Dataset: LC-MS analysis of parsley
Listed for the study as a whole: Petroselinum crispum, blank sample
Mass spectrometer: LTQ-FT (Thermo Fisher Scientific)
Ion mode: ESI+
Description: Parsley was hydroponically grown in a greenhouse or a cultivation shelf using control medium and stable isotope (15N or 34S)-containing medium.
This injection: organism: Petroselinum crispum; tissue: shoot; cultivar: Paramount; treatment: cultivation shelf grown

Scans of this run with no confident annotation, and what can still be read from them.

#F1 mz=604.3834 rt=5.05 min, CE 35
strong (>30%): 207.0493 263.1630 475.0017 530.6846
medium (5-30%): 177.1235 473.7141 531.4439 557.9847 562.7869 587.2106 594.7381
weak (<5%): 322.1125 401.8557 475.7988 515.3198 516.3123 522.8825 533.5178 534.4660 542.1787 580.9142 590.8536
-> Ion formula probably C34H54NO8+.
Annotated peaks: 207.0493: C7H11O7+ | 263.1630: C16H23O3+

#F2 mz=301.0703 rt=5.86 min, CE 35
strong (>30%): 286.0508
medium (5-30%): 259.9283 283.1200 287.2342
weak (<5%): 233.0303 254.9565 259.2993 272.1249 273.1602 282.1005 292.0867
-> Ion formula probably C16H13O6+. Much of the strong signal is not assigned to this ion.

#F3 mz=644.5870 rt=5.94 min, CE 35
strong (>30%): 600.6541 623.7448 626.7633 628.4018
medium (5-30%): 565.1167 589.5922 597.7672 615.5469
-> Reads as inorganic or metal-containing ion.
